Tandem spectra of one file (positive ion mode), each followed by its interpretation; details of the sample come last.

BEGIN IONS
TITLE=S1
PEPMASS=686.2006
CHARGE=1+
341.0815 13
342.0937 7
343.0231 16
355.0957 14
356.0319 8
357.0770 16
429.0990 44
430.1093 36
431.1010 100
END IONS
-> Reads as siloxane background ion. A better scan would help confirm this. (p = 0.93). RT 3676 s.

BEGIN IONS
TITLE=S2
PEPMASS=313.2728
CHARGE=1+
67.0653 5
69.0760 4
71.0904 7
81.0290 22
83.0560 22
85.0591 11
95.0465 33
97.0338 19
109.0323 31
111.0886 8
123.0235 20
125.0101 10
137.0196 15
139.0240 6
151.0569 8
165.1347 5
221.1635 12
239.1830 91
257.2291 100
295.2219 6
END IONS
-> Tentative composition C19H37O3+. A better scan would help confirm this. Some main peaks are unassigned, so the spectrum may be mixed. RT 3658 s.

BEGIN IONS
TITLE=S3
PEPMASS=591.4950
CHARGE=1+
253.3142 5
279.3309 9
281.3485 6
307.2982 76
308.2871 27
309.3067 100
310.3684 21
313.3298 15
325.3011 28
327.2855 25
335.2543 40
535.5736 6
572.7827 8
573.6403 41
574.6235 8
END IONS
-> Ion formula C35H68NaO5+; adduct and structure open. A better scan would help confirm this. RT 3665 s.

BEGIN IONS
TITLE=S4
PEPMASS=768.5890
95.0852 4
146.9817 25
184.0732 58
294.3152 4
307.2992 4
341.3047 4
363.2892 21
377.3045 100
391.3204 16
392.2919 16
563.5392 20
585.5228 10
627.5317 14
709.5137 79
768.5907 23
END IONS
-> Tentative composition C44H83NO7P+. A better scan would help confirm this. (p = 0.81). RT 3659 s.
Annotated peaks: 95.0852: C7H11+; 184.0732: C5H15NO4P+; 294.3152: C20H40N+; 307.2992: C21H39O+; 341.3047: C21H41O3+; 363.2892: C23H39O3+; 377.3045: C24H41O3+; 391.3204: C25H43O3+; 392.2919: C20H43NO4P+; 563.5392: C37H71O3+; 585.5228: C39H69O3+; 627.5317: C41H71O4+; 709.5137: C41H74O7P+ loss of C3H9N; 768.5907: C44H83NO7P+ precursor

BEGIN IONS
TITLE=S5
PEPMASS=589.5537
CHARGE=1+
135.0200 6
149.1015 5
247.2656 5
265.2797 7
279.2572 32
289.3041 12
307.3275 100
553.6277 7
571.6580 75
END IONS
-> Ion formula C39H73O3+; adduct and structure open. A better scan would help confirm this. Some main peaks are unassigned, so the spectrum may be mixed. RT 3629 s.

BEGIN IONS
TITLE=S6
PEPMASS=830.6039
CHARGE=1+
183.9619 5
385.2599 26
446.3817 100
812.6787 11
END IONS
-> Tentative composition C49H85NO7P+. RT 3634 s.

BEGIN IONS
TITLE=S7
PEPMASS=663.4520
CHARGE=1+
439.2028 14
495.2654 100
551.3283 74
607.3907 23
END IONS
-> Likely Tris(2,4-di-tert-butylphenyl)phosphate, CC(C)(C)c1ccc(OP(=O)(Oc2ccc(C(C)(C)C)cc2C(C)(C)C)Oc2ccc(C(C)(C)C)cc2C(C)(C)C)c(C(C)(C)C)c1 or a close isomer (C42H63O4P, [M+H]+). Likely class: Organic phosphoric acids and derivatives. (p = 0.75). RT 3643 s.
Structure candidates for C42H63O4P [M+H]+, most likely first: Tris(2,4-di-tert-butylphenyl)phosphate, CC(C)(C)c1ccc(OP(=O)(Oc2ccc(C(C)(C)C)cc2C(C)(C)C)Oc2ccc(C(C)(C)C)cc2C(C)(C)C)c(C(C)(C)C)c1, p=0.40; tris(3,5-ditert-butylphenyl) phosphate, CC(C)(C)c1cc(OP(=O)(Oc2cc(C(C)(C)C)cc(C(C)(C)C)c2)Oc2cc(C(C)(C)C)cc(C(C)(C)C)c2)cc(C(C)(C)C)c1, p=0.04; not listed, p=0.56
Annotated peaks: 439.2028: C26H32O4P+; 495.2654: C30H40O4P+; 551.3283: C34H48O4P+; 607.3907: C38H56O4P+ loss of C4H8

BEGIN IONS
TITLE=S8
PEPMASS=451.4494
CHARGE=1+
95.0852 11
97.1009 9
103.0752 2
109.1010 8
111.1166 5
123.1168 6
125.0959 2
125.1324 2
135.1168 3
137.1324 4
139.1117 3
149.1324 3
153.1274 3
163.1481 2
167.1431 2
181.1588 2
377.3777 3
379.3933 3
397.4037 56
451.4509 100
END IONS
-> Tentative composition C30H59O2+. This ion alone may not settle the call. (p = 0.65). RT 3672 s.
Annotated peaks: 95.0852: C7H11+; 97.1009: C7H13+; 103.0752: C5H11O2+; 109.1010: C8H13+; 111.1166: C8H15+; 123.1168: C9H15+; 125.0959: C8H13O+; 125.1324: C9H17+; 135.1168: C10H15+; 137.1324: C10H17+; 139.1117: C9H15O+; 149.1324: C11H17+; 153.1274: C10H17O+; 163.1481: C12H19+; 167.1431: C11H19O+; 181.1588: C12H21O+; 377.3777: C26H49O+ loss of C4H10O; 379.3933: C26H51O+ loss of C4H8O; 397.4037: C26H53O2+ loss of C4H6; 451.4509: C30H59O2+ precursor

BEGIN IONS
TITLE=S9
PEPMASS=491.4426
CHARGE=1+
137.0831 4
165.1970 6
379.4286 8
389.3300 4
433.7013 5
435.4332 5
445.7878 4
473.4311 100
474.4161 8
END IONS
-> Tentative composition C30H60NaO3+. This ion alone may not settle the call. (p = 0.81). RT 3678 s.
Annotated peaks: 379.4286: C27H55+; 473.4311: C30H58NaO2+ loss of H2O

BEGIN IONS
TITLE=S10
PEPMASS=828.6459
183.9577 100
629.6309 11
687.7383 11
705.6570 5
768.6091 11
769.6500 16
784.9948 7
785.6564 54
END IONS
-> Tentative composition C47H91NO8P+. A better scan would help confirm this. Some main peaks are unassigned, so the spectrum may be mixed. RT 3648 s.

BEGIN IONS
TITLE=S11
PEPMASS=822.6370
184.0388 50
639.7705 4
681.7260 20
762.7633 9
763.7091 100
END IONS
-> Tentative composition C48H89NO7P+. A better scan would help confirm this. Some main peaks are unassigned, so the spectrum may be mixed. RT 3666 s.

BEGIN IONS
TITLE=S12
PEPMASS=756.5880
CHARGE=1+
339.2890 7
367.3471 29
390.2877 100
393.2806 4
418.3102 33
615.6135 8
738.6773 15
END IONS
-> Ion formula C43H83NO7P+; adduct and structure open. Likely class: Glycerophospholipids. A better scan would help confirm this. (p = 0.97). RT 3633 s.
Annotated peaks: 339.2890: C21H39O3+

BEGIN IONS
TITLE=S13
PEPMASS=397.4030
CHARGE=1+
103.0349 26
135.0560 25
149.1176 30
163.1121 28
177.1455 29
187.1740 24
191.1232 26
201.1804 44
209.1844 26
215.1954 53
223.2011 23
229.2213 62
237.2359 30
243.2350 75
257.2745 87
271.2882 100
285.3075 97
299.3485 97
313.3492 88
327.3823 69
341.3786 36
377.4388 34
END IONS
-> Tentative composition C26H53O2+. Some main peaks are unassigned, so the spectrum may be mixed. RT 3671 s.

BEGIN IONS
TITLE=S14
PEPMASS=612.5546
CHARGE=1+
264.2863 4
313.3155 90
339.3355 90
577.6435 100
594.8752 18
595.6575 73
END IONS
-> Tentative composition C37H74NO5+. A better scan would help confirm this. Some main peaks are unassigned, so the spectrum may be mixed. RT 3668 s.

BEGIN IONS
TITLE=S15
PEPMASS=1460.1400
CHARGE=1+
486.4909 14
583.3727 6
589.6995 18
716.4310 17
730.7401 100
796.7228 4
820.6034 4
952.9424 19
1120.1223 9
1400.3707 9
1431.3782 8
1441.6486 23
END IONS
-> Tentative composition C82H161N2O14P2+. This ion alone may not settle the call. Some main peaks are unassigned, so the spectrum may be mixed. RT 3632 s.

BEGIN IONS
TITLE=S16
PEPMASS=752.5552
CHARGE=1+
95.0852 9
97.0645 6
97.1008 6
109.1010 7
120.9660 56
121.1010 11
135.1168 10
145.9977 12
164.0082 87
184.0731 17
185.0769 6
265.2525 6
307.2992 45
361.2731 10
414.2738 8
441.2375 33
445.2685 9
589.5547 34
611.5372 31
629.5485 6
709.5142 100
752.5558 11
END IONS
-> Neutral losses: C2H8NO4P to 611.5372. Small ions: 135.1168 C10H15+, 121.1010 C9H13+, 109.1010 C8H13+, 97.1008 C7H13+, 97.0645 C6H9O+, 95.0852 C7H11+. No formula scored well. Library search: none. RT 3650 s.

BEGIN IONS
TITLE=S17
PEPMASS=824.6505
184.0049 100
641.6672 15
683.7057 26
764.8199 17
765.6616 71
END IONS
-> Ion formula C48H91NO7P+; adduct and structure open. A better scan would help confirm this. RT 3635 s.

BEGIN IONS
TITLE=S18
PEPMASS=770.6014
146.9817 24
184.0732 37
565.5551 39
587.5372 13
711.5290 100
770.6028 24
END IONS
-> Tentative composition C42H86NNaO7P+. Likely class: Glycerophospholipids. (p = 0.81). RT 3662 s.
Annotated peaks: 146.9817: C2H5NaO4P+; 565.5551: C37H73O3+; 711.5290: C39H77NaO7P+ loss of C3H9N; 770.6028: C42H86NNaO7P+ precursor

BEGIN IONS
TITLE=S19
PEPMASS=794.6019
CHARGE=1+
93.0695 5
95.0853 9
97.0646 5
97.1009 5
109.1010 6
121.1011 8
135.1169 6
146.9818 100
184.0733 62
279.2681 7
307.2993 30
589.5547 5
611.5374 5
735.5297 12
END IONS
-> A weak lead: PC O-36:2, C44H86NO7P, [M+Na]+. (p = 0.65). RT 3639 s.
Annotated peaks: 93.0695: C7H9+; 95.0853: C7H11+; 97.0646: C6H9O+; 97.1009: C7H13+; 109.1010: C8H13+; 121.1011: C9H13+; 135.1169: C10H15+; 146.9818: C2H5NaO4P+; 279.2681: C19H35O+; 307.2993: C21H39O+; 735.5297: C41H77NaO7P+ loss of C3H9N

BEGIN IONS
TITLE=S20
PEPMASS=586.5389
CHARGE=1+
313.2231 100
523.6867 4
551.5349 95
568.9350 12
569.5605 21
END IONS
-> Tentative composition C35H72NO5+. Some main peaks are unassigned, so the spectrum may be mixed. RT 3655 s.

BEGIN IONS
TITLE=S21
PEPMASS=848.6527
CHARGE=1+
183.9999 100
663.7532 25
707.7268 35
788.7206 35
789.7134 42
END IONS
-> Tentative composition C50H91NO7P+. A better scan would help confirm this. RT 3654 s.

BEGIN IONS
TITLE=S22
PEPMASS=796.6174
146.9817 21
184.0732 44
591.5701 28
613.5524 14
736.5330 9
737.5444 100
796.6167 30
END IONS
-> Tentative composition C44H88NNaO7P+. Likely class: Glycerophospholipids. (p = 0.80). RT 3661 s.
Annotated peaks: 146.9817: C2H5NaO4P+; 737.5444: C41H79NaO7P+ loss of C3H9N; 796.6167: C44H88NNaO7P+ precursor

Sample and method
Species: Homo sapiens
Acquired on: LTQ Orbitrap Velos
Preparation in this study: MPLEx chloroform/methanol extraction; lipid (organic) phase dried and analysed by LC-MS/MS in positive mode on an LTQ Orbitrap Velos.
Treatment: mock infection
Time: 24 hours
Method: lipidomics, positive mode
Material: Calu-3 2B4 cells
Title: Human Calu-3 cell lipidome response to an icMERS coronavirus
